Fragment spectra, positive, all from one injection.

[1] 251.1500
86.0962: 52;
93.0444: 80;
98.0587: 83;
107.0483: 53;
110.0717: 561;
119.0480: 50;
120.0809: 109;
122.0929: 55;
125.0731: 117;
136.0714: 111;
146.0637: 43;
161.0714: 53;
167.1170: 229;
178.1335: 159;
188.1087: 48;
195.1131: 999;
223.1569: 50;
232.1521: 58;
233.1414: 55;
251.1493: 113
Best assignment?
Likely formula C12H18N4O2 ([M+H]+, ion C12H19N4O2+). (p = 0.82). Retention time: 26 s.
Assigned peaks: 86.0962: C5H12N+ loss of C7H7N3O2; 93.0444: C5H5N2+ loss of C7H14N2O2; 107.0483: C7H7O+ loss of C5H12N4O; 110.0717: C5H8N3+ loss of C7H11NO2; 120.0809: C8H10N+ loss of C4H9N3O2; 122.0929: C3H12N3O2+ loss of C9H7N; 161.0714: C9H9N2O+ loss of C3H10N2O; 167.1170: C9H15N2O+ loss of C3H4N2O; 178.1335: C10H16N3+ loss of C2H3NO2; 195.1131: C10H15N2O2+ loss of C2H4N2; 251.1493: precursor
Chance of each structure for C12H18N4O2 [M+H]+: Cyclo(histidyl-leucyl), CC(C)CC1NC(=O)C(Cc2cnc[nH]2)NC1=O (0.37); other (0.63)

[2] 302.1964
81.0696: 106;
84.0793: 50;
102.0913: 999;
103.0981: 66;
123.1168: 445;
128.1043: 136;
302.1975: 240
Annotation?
[M+H]+ of C15H27NO5; best candidate, uncertain: CC1(C)CC(OC(=O)CCC(=O)O)CC(C)(C)N1CCO. (p = 0.66). Retention time: 47 s.
Assigned peaks: 81.0696: C6H9+; 102.0913: C5H12NO+; 123.1168: C9H15+ loss of C6H13NO5; 302.1975: precursor
Chance of each structure for C15H27NO5 [M+H]+: CC1(C)CC(OC(=O)CCC(=O)O)CC(C)(C)N1CCO (0.66); CC1(C)CC(O)CC(C)(C)N1CCOC(=O)CCC(=O)O (0.05); CCON1C(C)(C)CC(OC(=O)CCC(=O)O)CC1(C)C (0.04); CC(O)N1C(C)(C)CC(OC(=O)CCC(=O)O)CC1(C)C (0.03); other (0.22)

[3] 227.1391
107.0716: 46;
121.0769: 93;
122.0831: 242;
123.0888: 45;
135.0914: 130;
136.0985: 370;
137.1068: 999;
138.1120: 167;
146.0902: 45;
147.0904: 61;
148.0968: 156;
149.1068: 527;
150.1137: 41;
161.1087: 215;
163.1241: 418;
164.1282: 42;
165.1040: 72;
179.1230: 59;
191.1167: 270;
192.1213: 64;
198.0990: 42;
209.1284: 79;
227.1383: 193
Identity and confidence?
Tentative composition C11H19N2O3+. The call may need more than this one scan. (p = 0.83). Retention time: 109 s.
Assigned peaks: 122.0831: C7H10N2+•; 135.0914: C8H11N2+ loss of C3H8O3; 136.0985: C8H12N2+•; 137.1068: C8H13N2+ loss of C3H6O3; 148.0968: C6H14NO3+ loss of C5H5N; 149.1068: C9H13N2+ loss of C2H6O3; 191.1167: C11H15N2O+ loss of 2 H2O; 209.1284: C11H17N2O2+ loss of H2O; 227.1383: precursor

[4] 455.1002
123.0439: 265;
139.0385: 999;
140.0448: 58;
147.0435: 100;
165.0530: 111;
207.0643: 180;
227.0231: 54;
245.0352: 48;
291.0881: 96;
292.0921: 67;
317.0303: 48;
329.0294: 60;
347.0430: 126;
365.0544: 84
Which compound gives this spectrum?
Low-mass fragments fit 123.0439 C7H7O2+. Ranked ion formulas (unconfirmed): C19H20N4NaO6S+ 0.18. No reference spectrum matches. Retention time: 103 s.

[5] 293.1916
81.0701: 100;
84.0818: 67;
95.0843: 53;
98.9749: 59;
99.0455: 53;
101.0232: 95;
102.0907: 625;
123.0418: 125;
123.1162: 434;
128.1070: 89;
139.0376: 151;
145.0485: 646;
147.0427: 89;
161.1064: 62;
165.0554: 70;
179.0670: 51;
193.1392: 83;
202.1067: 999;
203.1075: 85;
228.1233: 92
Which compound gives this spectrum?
Low-mass fragments fit 123.1162 C9H15+, 81.0701 C6H9+. No confident formula. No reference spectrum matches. Retention time: 190 s.

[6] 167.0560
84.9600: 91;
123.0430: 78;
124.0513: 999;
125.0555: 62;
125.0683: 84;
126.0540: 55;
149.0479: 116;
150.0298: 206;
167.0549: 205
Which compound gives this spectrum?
Losses from the precursor: NH3 to 150.0298. Low-mass fragments fit 150.0298 C6H4N3O2+. No confident formula. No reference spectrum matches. Retention time: 26 s.

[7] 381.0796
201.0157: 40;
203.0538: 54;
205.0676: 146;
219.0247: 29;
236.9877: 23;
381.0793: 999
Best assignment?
Tentative composition C15H18NaO10+. Retention time: 14 s.

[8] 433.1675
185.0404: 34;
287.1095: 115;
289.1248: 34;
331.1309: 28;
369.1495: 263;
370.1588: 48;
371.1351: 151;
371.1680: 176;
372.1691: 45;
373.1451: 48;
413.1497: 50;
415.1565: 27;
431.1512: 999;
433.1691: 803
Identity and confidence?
Losses from the precursor: C6H10O4 to 287.1095. No confident formula. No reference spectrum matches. Retention time: 177 s.

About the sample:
Source given for the study: food metagenome
MS platform: maXis
Preparation in this study: Standard ethanol extraction of food; C18 reversed-phase UHPLC; Bruker maXis Impact qTOF, positive polarity LC-MS/MS.
Study design: Untargeted LC-MS/MS metabolomics of a plate of diverse food items from the Global FoodOmics project. Samples are different foods extracted with ethanol, with solvent blanks and standard mixes run between them.
Extract: ethanol
Method: C18 UHPLC, positive mode, maXis Impact
Data set: GFOP - Food - plate25 complex mixed
